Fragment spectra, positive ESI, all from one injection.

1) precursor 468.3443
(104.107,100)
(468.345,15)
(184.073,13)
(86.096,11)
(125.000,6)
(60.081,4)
Probably LPC O-15:0, C23H50NO6P, as [M+H]+. tR 364 s.
Peak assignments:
  m/z 468.345 C23H51NO6P+ (precursor)
  m/z 184.073 C5H15NO4P+
  m/z 125.000 C2H6O4P+
  m/z 104.107 C5H14NO+
  m/z 86.096 C5H12N+

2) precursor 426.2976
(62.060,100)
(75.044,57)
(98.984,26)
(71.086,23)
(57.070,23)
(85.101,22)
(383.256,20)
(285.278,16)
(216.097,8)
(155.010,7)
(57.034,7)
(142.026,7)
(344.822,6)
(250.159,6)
Probably LPE O-15:0, C20H44NO6P, as [M+H]+. tR 359 s.
Peak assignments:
  m/z 383.256 C18H40O6P+ (loss of C2H5N)
  m/z 285.278 C18H37O2+ (loss of C2H8NO4P)
  m/z 155.010 C3H8O5P+
  m/z 142.026 C2H9NO4P+
  m/z 98.984 H4O4P+
  m/z 85.101 C6H13+
  m/z 75.044 C3H7O2+
  m/z 71.086 C5H11+
  m/z 62.060 C2H8NO+
  m/z 57.070 C4H9+
  m/z 57.034 C3H5O+

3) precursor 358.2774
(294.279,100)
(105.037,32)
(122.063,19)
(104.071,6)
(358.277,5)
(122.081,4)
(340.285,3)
Tentative composition C20H40NO2S+. tR 393 s.
Peak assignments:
  m/z 358.277 C20H40NO2S+ (precursor)
  m/z 294.279 C19H36NO+ (loss of CH4OS)
  m/z 122.063 C4H12NOS+
  m/z 105.037 C4H9OS+
  m/z 104.071 C4H10NO2+
Chance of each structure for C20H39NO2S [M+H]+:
  CCCCCCC=CCCCCCCCC(=O)NCCCS(C)=O (in silico) 12%
  something else 88%

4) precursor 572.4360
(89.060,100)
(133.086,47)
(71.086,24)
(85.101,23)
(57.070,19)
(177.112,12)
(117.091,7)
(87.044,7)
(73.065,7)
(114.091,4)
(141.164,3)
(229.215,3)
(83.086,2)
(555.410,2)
Tentatively CCCCCCCCCCOCCOCCOCCOCCOCCOCCOCCOCCOCCO or a related isomer (C28H58O10, [M+NH4]+). Likely class: Organooxygen compounds. tR 379 s.
Peak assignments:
  m/z 177.112 C8H17O4+
  m/z 133.086 C6H13O3+
  m/z 117.091 C6H13O2+
  m/z 89.060 C4H9O2+
  m/z 87.044 C4H7O2+
  m/z 85.101 C6H13+
  m/z 73.065 C4H9O+
  m/z 71.086 C5H11+
  m/z 57.070 C4H9+
Chance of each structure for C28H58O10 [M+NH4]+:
  CCCCCCCCCCOCCOCCOCCOCCOCCOCCOCCOCCOCCO 54%
  CC(C)CCCCCCCOCCOCCOCCOCCOCCOCCOCCOCCOCCO 4%
  something else 42%

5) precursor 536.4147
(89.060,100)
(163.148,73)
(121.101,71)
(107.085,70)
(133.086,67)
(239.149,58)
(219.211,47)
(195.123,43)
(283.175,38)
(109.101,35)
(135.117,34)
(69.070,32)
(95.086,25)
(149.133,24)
C28H58NO8+; most likely C28H54O8 as [M+NH4]+. No structure assigned. tR 373 s.
Peak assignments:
  m/z 283.175 C12H27O7+
  m/z 239.149 C10H23O6+
  m/z 219.211 C16H27+
  m/z 195.123 C8H19O5+
  m/z 163.148 C12H19+
  m/z 149.133 C11H17+
  m/z 135.117 C10H15+
  m/z 121.101 C9H13+
  m/z 109.101 C8H13+
  m/z 107.085 C8H11+
  m/z 95.086 C7H11+
  m/z 69.070 C5H9+

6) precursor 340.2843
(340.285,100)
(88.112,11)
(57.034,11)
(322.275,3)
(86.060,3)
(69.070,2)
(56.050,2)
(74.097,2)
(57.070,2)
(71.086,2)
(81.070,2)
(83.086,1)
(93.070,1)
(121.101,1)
The ion is C20H38NO3+. tR 365 s.
Peak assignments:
  m/z 340.285 C20H38NO3+ (precursor)
  m/z 322.275 C20H36NO2+ (loss of H2O)
  m/z 121.101 C9H13+
  m/z 93.070 C7H9+
  m/z 88.112 C5H14N+
  m/z 86.060 C4H8NO+
  m/z 83.086 C6H11+
  m/z 81.070 C6H9+
  m/z 74.097 C4H12N+
  m/z 71.086 C5H11+
  m/z 69.070 C5H9+
  m/z 57.070 C4H9+
  m/z 57.034 C3H5O+
  m/z 56.050 C3H6N+

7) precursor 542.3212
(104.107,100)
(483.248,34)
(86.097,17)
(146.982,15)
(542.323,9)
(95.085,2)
C26H50NNaO7P+; most likely C26H50NO7P as [M+Na]+. No structure assigned. tR 368 s.
Peak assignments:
  m/z 542.323 C26H50NNaO7P+ (precursor)
  m/z 483.248 C23H41NaO7P+ (loss of C3H9N)
  m/z 146.982 C2H5NaO4P+
  m/z 104.107 C5H14NO+
  m/z 86.097 C5H12N+

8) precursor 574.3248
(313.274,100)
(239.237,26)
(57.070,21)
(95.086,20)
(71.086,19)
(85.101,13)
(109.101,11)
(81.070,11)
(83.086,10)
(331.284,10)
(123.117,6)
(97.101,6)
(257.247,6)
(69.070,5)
Tentatively the lipid SQMG 16:0 (C25H48O11S, [M+NH4]+). tR 360 s.
Peak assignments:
  m/z 331.284 C19H39O4+
  m/z 313.274 C19H37O3+
  m/z 257.247 C16H33O2+
  m/z 239.237 C16H31O+
  m/z 123.117 C9H15+
  m/z 109.101 C8H13+
  m/z 97.101 C7H13+
  m/z 95.086 C7H11+
  m/z 85.101 C6H13+
  m/z 83.086 C6H11+
  m/z 81.070 C6H9+
  m/z 71.086 C5H11+
  m/z 69.070 C5H9+
  m/z 57.070 C4H9+

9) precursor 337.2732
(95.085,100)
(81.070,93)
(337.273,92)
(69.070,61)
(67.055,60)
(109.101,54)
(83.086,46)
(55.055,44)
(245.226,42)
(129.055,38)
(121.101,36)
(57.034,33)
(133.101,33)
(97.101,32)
Tentatively the lipid MG 18:2 (C21H38O4, [M+H-H2O]+). tR 381 s.
Peak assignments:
  m/z 337.273 C21H37O3+ (precursor)
  m/z 245.226 C18H29+ (loss of C3H8O3)
  m/z 133.101 C10H13+
  m/z 129.055 C6H9O3+
  m/z 121.101 C9H13+
  m/z 109.101 C8H13+
  m/z 97.101 C7H13+
  m/z 95.085 C7H11+
  m/z 83.086 C6H11+
  m/z 81.070 C6H9+
  m/z 69.070 C5H9+
  m/z 67.055 C5H7+
  m/z 57.034 C3H5O+
  m/z 55.055 C4H7+

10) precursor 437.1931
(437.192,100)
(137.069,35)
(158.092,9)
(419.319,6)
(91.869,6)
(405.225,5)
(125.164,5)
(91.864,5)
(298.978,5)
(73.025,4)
Tentative composition C24H30NaO6+. This ion alone may not settle the call. tR 370 s.

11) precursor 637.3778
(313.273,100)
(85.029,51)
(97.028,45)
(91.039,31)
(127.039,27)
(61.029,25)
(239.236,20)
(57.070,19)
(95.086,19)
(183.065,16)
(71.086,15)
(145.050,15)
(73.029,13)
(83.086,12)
Tentative composition C31H57O13+. tR 370 s.
Peak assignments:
  m/z 313.273 C19H37O3+
  m/z 239.236 C16H31O+
  m/z 183.065 C9H11O4+
  m/z 145.050 C6H9O4+
  m/z 127.039 C6H7O3+
  m/z 97.028 C5H5O2+
  m/z 95.086 C7H11+
  m/z 91.039 C3H7O3+
  m/z 85.029 C4H5O2+
  m/z 83.086 C6H11+
  m/z 73.029 C3H5O2+
  m/z 71.086 C5H11+
  m/z 61.029 C2H5O2+
  m/z 57.070 C4H9+

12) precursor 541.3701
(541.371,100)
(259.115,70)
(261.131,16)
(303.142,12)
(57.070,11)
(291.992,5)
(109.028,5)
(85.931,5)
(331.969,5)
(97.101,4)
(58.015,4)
Tentative composition C28H54NaO8+. This scan alone may not settle the call. tR 374 s.
Peak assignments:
  m/z 541.371 C28H54NaO8+ (precursor)
  m/z 261.131 C10H22NaO6+
  m/z 259.115 C10H20NaO6+
  m/z 109.028 C6H5O2+
  m/z 97.101 C7H13+
  m/z 57.070 C4H9+
Chance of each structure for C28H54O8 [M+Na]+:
  CCCCCCCCCCCCCCCC(=O)OCCOCCOCCOCCOCCC(=O)OC 7%
  CCCCCCCCCCCCCCCC(=O)OCCOCCOCCOCCOCCOC(C)=O 3%
  something else 90%

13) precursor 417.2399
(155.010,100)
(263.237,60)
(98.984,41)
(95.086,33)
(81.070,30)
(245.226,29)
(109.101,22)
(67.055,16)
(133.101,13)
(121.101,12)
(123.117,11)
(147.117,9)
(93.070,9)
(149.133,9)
Tentative composition C21H38O6P+. tR 386 s.
Peak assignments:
  m/z 263.237 C18H31O+ (loss of C3H7O5P)
  m/z 245.226 C18H29+ (loss of C3H9O6P)
  m/z 155.010 C3H8O5P+
  m/z 149.133 C11H17+
  m/z 147.117 C11H15+
  m/z 133.101 C10H13+
  m/z 123.117 C9H15+
  m/z 121.101 C9H13+
  m/z 109.101 C8H13+
  m/z 98.984 H4O4P+
  m/z 95.086 C7H11+
  m/z 93.070 C7H9+
  m/z 81.070 C6H9+
  m/z 67.055 C5H7+
Chance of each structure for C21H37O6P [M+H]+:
  CPA(18:2(9Z,12Z)/0:0), CCCCCC=CCC=CCCCCCCCC(=O)OCC1COP(=O)(O)O1 29%
  something else 71%

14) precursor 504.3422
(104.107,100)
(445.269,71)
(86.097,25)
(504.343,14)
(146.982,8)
Tentatively the lipid LPC O-16:0 (C24H52NO6P, [M+Na]+). tR 387 s.
Peak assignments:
  m/z 504.343 C24H52NNaO6P+ (precursor)
  m/z 445.269 C21H43NaO6P+ (loss of C3H9N)
  m/z 146.982 C2H5NaO4P+
  m/z 104.107 C5H14NO+
  m/z 86.097 C5H12N+

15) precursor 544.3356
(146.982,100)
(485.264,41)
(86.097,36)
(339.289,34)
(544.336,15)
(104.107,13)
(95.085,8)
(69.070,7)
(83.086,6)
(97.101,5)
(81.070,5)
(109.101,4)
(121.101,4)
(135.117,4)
Probably LPC 18:1, C26H52NO7P, as [M+Na]+. tR 379 s.
Peak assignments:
  m/z 544.336 C26H52NNaO7P+ (precursor)
  m/z 485.264 C23H43NaO7P+ (loss of C3H9N)
  m/z 339.289 C21H39O3+
  m/z 146.982 C2H5NaO4P+
  m/z 121.101 C9H13+
  m/z 109.101 C8H13+
  m/z 104.107 C5H14NO+
  m/z 97.101 C7H13+
  m/z 95.085 C7H11+
  m/z 86.097 C5H12N+
  m/z 83.086 C6H11+
  m/z 81.070 C6H9+
  m/z 69.070 C5H9+

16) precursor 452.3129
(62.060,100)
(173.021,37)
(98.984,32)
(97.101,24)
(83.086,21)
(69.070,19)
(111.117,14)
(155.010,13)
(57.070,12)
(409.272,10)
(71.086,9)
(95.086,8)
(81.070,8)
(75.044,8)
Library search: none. Ranked ion formulas (unconfirmed): C22H47NO6P+ (100% of fragment height). The first would be C22H46NO6P as [M+H]+. Assuming C22H47NO6P+: main product ions: 409.272 C20H42O6P+, 173.021 C3H10O6P+, 155.010 C3H8O5P+, 111.117 C8H15+, 98.984 H4O4P+, 97.101 C7H13+, 95.086 C7H11+, 83.086 C6H11+, 81.070 C6H9+, 75.044 C3H7O2+, 71.086 C5H11+, 69.070 C5H9+, 62.060 C2H8NO+, 57.070 C4H9+. tR 376 s.

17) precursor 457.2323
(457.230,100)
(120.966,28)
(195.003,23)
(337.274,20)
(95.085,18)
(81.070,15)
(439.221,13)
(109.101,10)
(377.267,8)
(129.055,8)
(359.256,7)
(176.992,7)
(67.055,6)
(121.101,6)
The ion is C21H39NaO7P+. tR 386 s.
Peak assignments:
  m/z 457.230 C21H39NaO7P+ (precursor)
  m/z 439.221 C21H37NaO6P+ (loss of H2O)
  m/z 377.267 C21H38NaO4+ (loss of HPO3)
  m/z 359.256 C21H36NaO3+ (loss of H3PO4)
  m/z 195.003 C3H9NaO6P+
  m/z 176.992 C3H7NaO5P+
  m/z 129.055 C6H9O3+
  m/z 121.101 C9H13+
  m/z 109.101 C8H13+
  m/z 95.085 C7H11+
  m/z 81.070 C6H9+
  m/z 67.055 C5H7+

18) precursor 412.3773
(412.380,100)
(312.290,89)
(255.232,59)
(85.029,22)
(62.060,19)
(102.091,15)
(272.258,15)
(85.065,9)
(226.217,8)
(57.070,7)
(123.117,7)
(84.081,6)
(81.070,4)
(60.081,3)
C25H50NO3+; most likely C25H49NO3 as [M+H]+. No structure assigned. Likely class: Fatty Acyls. tR 396 s.
Peak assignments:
  m/z 412.380 C25H50NO3+ (precursor)
  m/z 312.290 C19H38NO2+ (loss of C6H12O)
  m/z 272.258 C16H34NO2+ (loss of C9H16O)
  m/z 255.232 C16H31O2+ (loss of C9H19NO)
  m/z 226.217 C14H28NO+ (loss of C11H22O2)
  m/z 123.117 C9H15+
  m/z 102.091 C5H12NO+
  m/z 85.065 C5H9O+
  m/z 85.029 C4H5O2+
  m/z 84.081 C5H10N+
  m/z 62.060 C2H8NO+
  m/z 57.070 C4H9+
Chance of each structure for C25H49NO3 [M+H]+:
  CCCCCCCCCCCCCC(=O)OCCN1C(C)(C)CC(O)CC1(C)C (in silico) 18%
  something else 82%

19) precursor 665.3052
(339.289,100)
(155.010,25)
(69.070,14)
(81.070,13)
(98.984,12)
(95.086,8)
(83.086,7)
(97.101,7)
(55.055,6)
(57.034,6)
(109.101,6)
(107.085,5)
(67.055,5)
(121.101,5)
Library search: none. Formula: undetermined. Fragments with one fitting formula: 109.101 C8H13+, 107.085 C8H11+, 97.101 C7H13+, 95.086 C7H11+, 83.086 C6H11+, 81.070 C6H9+, 69.070 C5H9+, 67.055 C5H7+, 57.034 C3H5O+, 55.055 C4H7+. tR 356 s.

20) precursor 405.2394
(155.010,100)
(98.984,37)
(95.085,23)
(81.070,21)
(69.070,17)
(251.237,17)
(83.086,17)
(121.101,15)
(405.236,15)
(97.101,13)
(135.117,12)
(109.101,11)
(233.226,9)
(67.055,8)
Tentative composition C20H38O6P+. tR 382 s.
Peak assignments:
  m/z 405.236 C20H38O6P+ (precursor)
  m/z 251.237 C17H31O+ (loss of C3H7O5P)
  m/z 233.226 C17H29+ (loss of C3H9O6P)
  m/z 155.010 C3H8O5P+
  m/z 135.117 C10H15+
  m/z 121.101 C9H13+
  m/z 109.101 C8H13+
  m/z 98.984 H4O4P+
  m/z 97.101 C7H13+
  m/z 95.085 C7H11+
  m/z 83.086 C6H11+
  m/z 81.070 C6H9+
  m/z 69.070 C5H9+
  m/z 67.055 C5H7+

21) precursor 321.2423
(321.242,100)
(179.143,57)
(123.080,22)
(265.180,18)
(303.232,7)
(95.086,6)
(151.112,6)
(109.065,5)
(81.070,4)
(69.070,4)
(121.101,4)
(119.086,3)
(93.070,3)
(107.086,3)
Tentatively the lipid FA 20:4;O (C20H32O3, [M+H]+). tR 387 s.
Peak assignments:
  m/z 321.242 C20H33O3+ (precursor)
  m/z 303.232 C20H31O2+ (loss of H2O)
  m/z 265.180 C16H25O3+ (loss of C4H8)
  m/z 179.143 C12H19O+ (loss of C8H14O2)
  m/z 151.112 C10H15O+ (loss of C10H18O2)
  m/z 123.080 C8H11O+ (loss of C12H22O2)
  m/z 121.101 C9H13+
  m/z 119.086 C9H11+
  m/z 109.065 C7H9O+
  m/z 107.086 C8H11+
  m/z 95.086 C7H11+
  m/z 93.070 C7H9+
  m/z 81.070 C6H9+
  m/z 69.070 C5H9+

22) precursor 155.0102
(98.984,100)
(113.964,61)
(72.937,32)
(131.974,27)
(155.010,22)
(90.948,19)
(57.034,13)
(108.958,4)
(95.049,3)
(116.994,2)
The ion is C3H8O5P+. Some main peaks are unassigned, so the spectrum may be mixed. tR 386 s.

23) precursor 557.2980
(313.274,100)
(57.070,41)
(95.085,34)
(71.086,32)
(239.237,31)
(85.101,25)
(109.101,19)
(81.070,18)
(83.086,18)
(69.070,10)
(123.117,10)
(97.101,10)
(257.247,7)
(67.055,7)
Probably SQMG 16:0, C25H48O11S, as [M+H]+. tR 360 s.
Peak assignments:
  m/z 313.274 C19H37O3+
  m/z 257.247 C16H33O2+
  m/z 239.237 C16H31O+
  m/z 123.117 C9H15+
  m/z 109.101 C8H13+
  m/z 97.101 C7H13+
  m/z 95.085 C7H11+
  m/z 85.101 C6H13+
  m/z 83.086 C6H11+
  m/z 81.070 C6H9+
  m/z 71.086 C5H11+
  m/z 69.070 C5H9+
  m/z 67.055 C5H7+
  m/z 57.070 C4H9+

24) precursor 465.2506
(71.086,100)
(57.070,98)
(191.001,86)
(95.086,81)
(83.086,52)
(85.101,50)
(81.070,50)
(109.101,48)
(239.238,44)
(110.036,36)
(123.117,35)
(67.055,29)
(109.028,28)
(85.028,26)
Tentative composition C25H37O8+. This scan alone may not settle the call. tR 367 s.
Peak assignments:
  m/z 123.117 C9H15+
  m/z 110.036 C6H6O2+•
  m/z 109.101 C8H13+
  m/z 109.028 C6H5O2+
  m/z 95.086 C7H11+
  m/z 85.101 C6H13+
  m/z 85.028 C4H5O2+
  m/z 83.086 C6H11+
  m/z 81.070 C6H9+
  m/z 71.086 C5H11+
  m/z 67.055 C5H7+
  m/z 57.070 C4H9+

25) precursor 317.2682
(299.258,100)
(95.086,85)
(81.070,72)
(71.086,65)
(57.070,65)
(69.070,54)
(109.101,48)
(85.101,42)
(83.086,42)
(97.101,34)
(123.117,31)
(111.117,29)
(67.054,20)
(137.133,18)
Tentatively the lipid MG 15:0 (C18H36O4, [M+H]+). tR 374 s.
Peak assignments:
  m/z 299.258 C18H35O3+ (loss of H2O)
  m/z 137.133 C10H17+ (loss of C8H20O4)
  m/z 123.117 C9H15+ (loss of C9H22O4)
  m/z 111.117 C8H15+
  m/z 109.101 C8H13+
  m/z 97.101 C7H13+
  m/z 95.086 C7H11+
  m/z 85.101 C6H13+
  m/z 83.086 C6H11+
  m/z 81.070 C6H9+
  m/z 71.086 C5H11+
  m/z 69.070 C5H9+
  m/z 67.054 C5H7+
  m/z 57.070 C4H9+

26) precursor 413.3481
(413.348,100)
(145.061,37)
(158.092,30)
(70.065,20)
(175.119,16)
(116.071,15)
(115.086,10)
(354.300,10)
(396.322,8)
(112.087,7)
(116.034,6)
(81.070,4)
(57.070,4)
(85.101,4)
Likely C16:0 N-Acyl Arginine, CCCCCCCCCCCCCCCC(=O)NC(CCCN=C(N)N)C(=O)O or a close isomer (C22H44N4O3, [M+H]+). tR 375 s.
Peak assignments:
  m/z 413.348 C22H45N4O3+ (precursor)
  m/z 396.322 C22H42N3O3+ (loss of NH3)
  m/z 354.300 C21H40NO3+ (loss of CH5N3)
  m/z 175.119 C6H15N4O2+
  m/z 158.092 C6H12N3O2+
  m/z 145.061 C5H9N2O3+
  m/z 116.071 C5H10NO2+
  m/z 116.034 C4H6NO3+
  m/z 115.086 C5H11N2O+
  m/z 112.087 C5H10N3+
  m/z 85.101 C6H13+
  m/z 81.070 C6H9+
  m/z 70.065 C4H8N+
  m/z 57.070 C4H9+
Chance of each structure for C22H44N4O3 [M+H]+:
  C16:0 N-Acyl Arginine, CCCCCCCCCCCCCCCC(=O)NC(CCCN=C(N)N)C(=O)O 76%
  something else 24%

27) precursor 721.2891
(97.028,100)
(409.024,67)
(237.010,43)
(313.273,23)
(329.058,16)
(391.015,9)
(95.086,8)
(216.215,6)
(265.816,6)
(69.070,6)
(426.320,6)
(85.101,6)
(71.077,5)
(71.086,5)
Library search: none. Formula: undetermined. Fragments with one fitting formula: 97.028 C5H5O2+, 95.086 C7H11+, 85.101 C6H13+, 71.086 C5H11+, 69.070 C5H9+. tR 362 s.

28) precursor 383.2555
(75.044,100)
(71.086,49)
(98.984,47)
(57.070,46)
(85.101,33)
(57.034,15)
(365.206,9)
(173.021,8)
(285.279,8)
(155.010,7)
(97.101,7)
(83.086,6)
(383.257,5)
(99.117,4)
Tentatively the lipid LPA O-15:0 (C18H39O6P, [M+H]+). tR 385 s.
Peak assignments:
  m/z 383.257 C18H40O6P+ (precursor)
  m/z 285.279 C18H37O2+ (loss of H3PO4)
  m/z 173.021 C3H10O6P+
  m/z 155.010 C3H8O5P+
  m/z 99.117 C7H15+
  m/z 98.984 H4O4P+
  m/z 97.101 C7H13+
  m/z 85.101 C6H13+
  m/z 83.086 C6H11+
  m/z 75.044 C3H7O2+
  m/z 71.086 C5H11+
  m/z 57.070 C4H9+
  m/z 57.034 C3H5O+

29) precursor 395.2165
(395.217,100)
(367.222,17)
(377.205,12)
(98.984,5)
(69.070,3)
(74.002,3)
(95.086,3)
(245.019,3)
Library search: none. Formula: undetermined. Precursor loses CO to 367.222. Fragments with one fitting formula: 95.086 C7H11+, 69.070 C5H9+. tR 392 s.

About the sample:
Source given for the study: environmental samples
MS platform: Q Exactive
Preparation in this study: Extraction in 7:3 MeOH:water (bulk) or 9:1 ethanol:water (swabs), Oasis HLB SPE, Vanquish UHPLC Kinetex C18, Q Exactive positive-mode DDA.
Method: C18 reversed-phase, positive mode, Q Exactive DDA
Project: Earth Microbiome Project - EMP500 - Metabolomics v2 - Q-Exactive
